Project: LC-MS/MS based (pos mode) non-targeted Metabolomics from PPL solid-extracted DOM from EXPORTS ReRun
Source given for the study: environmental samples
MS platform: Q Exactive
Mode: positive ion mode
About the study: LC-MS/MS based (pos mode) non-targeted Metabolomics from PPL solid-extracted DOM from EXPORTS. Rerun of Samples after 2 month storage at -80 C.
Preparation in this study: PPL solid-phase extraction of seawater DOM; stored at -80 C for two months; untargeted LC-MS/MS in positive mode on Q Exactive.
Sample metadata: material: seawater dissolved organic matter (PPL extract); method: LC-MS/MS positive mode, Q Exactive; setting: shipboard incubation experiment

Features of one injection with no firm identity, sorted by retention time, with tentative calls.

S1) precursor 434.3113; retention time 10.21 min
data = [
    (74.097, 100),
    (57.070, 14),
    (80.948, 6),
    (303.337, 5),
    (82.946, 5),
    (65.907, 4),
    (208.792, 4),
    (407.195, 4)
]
Likely formula C22H43NO7 ([M+H]+, ion C22H44NO7+).
Annotated peaks: 74.097 = C4H12N+ | 57.070 = C4H9+
Candidates for C22H40O7 [M+NH4]+, with the chance of each: Agaric Acid, CCCCCCCCCCCCCCCCC(C(=O)O)C(O)(CC(=O)O)C(=O)O: 0.13 | other: 0.87

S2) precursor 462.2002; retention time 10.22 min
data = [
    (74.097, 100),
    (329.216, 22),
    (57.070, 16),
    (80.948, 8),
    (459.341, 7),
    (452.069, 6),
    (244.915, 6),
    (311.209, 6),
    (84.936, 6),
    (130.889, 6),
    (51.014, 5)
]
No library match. No confident formula. Low-mass fragments fit 74.097 C4H12N+, 57.070 C4H9+.

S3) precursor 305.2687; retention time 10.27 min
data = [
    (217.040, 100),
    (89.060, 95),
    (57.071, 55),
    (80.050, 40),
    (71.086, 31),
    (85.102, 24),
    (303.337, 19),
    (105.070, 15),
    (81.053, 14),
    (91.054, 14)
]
The ion is C17H37O4+. Likely class: Organooxygen compounds.
Annotated peaks: 105.070 = C8H9+ | 91.054 = C7H7+ | 85.102 = C6H13+ | 71.086 = C5H11+ | 57.071 = C4H9+

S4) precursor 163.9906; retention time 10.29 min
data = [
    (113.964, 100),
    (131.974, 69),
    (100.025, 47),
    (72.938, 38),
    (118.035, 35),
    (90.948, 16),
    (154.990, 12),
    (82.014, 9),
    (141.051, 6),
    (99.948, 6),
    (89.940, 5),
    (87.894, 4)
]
Reads as iron adduct ion (FeC5H6N3+).

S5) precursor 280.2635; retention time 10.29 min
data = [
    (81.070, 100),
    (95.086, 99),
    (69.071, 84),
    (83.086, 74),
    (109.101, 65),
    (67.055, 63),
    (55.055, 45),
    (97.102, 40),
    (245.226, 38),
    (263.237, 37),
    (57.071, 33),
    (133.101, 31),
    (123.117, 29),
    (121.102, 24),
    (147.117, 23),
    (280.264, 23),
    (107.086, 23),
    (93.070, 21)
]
A weak lead: FA 18:2 amide, C18H33NO, [M+H]+.
Annotated peaks: 280.264 = C18H34NO+ precursor | 245.226 = C18H29+ (H2O + NH3 lost) | 147.117 = C11H15+ | 133.101 = C10H13+ | 123.117 = C9H15+ | 121.102 = C9H13+ | 109.101 = C8H13+ | 107.086 = C8H11+ | 97.102 = C7H13+ | 95.086 = C7H11+ | 93.070 = C7H9+ | 83.086 = C6H11+ | 81.070 = C6H9+ | 69.071 = C5H9+ | 67.055 = C5H7+ | 57.071 = C4H9+ | 55.055 = C4H7+

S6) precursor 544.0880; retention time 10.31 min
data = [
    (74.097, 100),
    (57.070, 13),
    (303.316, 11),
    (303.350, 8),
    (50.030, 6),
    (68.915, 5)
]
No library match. Formula candidates: C28H18NO11+ (score 0.29, explains 55%). Low-mass fragments fit 74.097 C4H12N+, 57.070 C4H9+.

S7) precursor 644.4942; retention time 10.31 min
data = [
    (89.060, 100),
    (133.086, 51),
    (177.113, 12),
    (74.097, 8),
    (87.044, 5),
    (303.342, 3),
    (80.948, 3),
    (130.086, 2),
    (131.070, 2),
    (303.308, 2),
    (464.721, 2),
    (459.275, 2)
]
Likely formula C32H66O11 ([M+NH4]+, ion C32H70NO11+). Likely class: Organooxygen compounds.
Annotated peaks: 177.113 = C8H17O4+ | 133.086 = C6H13O3+ | 89.060 = C4H9O2+ | 87.044 = C4H7O2+
Candidates for C32H66O11 [M+NH4]+, with the chance of each: CCCCCCCCCCCCOCCOCCOCCOCCOCCOCCOCCOCCOCCOCCO: 0.37 | CC(C)CC(C)CC(CC(C)C)OCCOCCOCCOCCOCCOCCOCCOCCOCCOCCO: 0.06 | CCCCCCCCCCC(C)OCCOCCOCCOCCOCCOCCOCCOCCOCCOCCO (in silico): 0.04 | other: 0.53

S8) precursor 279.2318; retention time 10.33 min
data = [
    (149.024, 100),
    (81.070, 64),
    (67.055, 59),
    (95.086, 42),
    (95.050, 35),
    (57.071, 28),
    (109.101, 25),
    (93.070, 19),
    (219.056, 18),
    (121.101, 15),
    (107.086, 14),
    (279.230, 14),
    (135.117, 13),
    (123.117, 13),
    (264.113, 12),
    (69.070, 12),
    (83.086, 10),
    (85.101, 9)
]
The ion is C18H31O2+. Likely class: Fatty Acyls.
Annotated peaks: 279.230 = C18H31O2+ precursor | 135.117 = C10H15+ | 123.117 = C9H15+ | 121.101 = C9H13+ | 109.101 = C8H13+ | 107.086 = C8H11+ | 95.086 = C7H11+ | 95.050 = C6H7O+ | 93.070 = C7H9+ | 85.101 = C6H13+ | 83.086 = C6H11+ | 81.070 = C6H9+ | 69.070 = C5H9+ | 67.055 = C5H7+ | 57.071 = C4H9+

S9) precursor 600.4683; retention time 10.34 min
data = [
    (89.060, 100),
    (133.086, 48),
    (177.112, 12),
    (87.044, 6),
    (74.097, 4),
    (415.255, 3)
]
[M+NH4]+ of C30H62O10; probably Polidocanol, CCCCCCCCCCCCOCCOCCOCCOCCOCCOCCOCCOCCOCCO or a near isomer. Likely class: Organooxygen compounds.
Annotated peaks: 177.112 = C8H17O4+ | 133.086 = C6H13O3+ | 89.060 = C4H9O2+ | 87.044 = C4H7O2+
Candidates for C30H62O10 [M+NH4]+, with the chance of each: Polidocanol, CCCCCCCCCCCCOCCOCCOCCOCCOCCOCCOCCOCCOCCO: 0.88 | other: 0.12

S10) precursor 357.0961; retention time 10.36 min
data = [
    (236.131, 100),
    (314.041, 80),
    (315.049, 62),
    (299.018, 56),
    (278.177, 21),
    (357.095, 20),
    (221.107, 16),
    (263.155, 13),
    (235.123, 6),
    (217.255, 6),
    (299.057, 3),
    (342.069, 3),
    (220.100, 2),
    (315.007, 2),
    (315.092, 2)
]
Best ion formula, uncertain: C19H22BrN2+.
Annotated peaks: 357.095 = C19H22BrN2+ precursor | 299.018 = C15H12BrN2+ (C4H10 lost) | 263.155 = C18H19N2+ (CH3Br lost) | 236.131 = C16H16N2+• | 235.123 = C16H15N2+ | 221.107 = C15H13N2+

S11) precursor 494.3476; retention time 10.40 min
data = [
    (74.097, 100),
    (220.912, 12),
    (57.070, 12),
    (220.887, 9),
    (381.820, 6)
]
Best ion formula, uncertain: C28H48NO6+.
Annotated peaks: 74.097 = C4H12N+ | 57.070 = C4H9+

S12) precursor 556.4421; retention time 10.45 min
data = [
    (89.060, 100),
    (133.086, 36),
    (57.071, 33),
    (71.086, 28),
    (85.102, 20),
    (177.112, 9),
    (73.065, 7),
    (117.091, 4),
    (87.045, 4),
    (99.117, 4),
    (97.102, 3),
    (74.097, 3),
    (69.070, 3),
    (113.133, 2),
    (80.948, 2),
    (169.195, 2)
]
[M+NH4]+ of C28H58O9; probably Octaethylene glycol monododecyl ether, CCCCCCCCCCCCOCCOCCOCCOCCOCCOCCOCCOCCO or a near isomer. Likely class: Organooxygen compounds.
Annotated peaks: 177.112 = C8H17O4+ | 133.086 = C6H13O3+ | 89.060 = C4H9O2+ | 85.102 = C6H13+ | 73.065 = C4H9O+ | 71.086 = C5H11+ | 57.071 = C4H9+
Candidates for C28H58O9 [M+NH4]+, with the chance of each: Octaethylene glycol monododecyl ether, CCCCCCCCCCCCOCCOCCOCCOCCOCCOCCOCCOCCO: 0.74 | other: 0.26

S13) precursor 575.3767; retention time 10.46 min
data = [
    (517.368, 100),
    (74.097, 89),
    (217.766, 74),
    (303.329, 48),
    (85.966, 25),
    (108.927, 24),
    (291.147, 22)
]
The ion is C28H56NaO10+. This ion alone may not settle the call.

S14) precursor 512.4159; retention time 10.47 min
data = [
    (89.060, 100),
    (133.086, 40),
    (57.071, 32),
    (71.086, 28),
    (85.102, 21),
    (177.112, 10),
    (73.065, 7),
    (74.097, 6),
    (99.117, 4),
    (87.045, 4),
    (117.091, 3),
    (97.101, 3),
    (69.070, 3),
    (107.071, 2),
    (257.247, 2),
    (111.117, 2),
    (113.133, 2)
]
[M+NH4]+ of C26H54O8; a weak lead is Dodecylheptaglycol, CCCCCCCCCCCCOCCOCCOCCOCCOCCOCCOCCO or something close to it.
Annotated peaks: 177.112 = C8H17O4+ | 133.086 = C6H13O3+ | 89.060 = C4H9O2+ | 85.102 = C6H13+ | 73.065 = C4H9O+ | 71.086 = C5H11+ | 57.071 = C4H9+
Candidates for C26H54O8 [M+NH4]+, with the chance of each: Dodecylheptaglycol, CCCCCCCCCCCCOCCOCCOCCOCCOCCOCCOCCO: 0.53 | other: 0.47

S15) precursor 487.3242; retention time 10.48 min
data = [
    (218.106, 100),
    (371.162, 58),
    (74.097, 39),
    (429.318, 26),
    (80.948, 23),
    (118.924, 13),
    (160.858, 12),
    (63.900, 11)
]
Best ion formula, uncertain: C24H48NaO8+. A better scan would help confirm this.
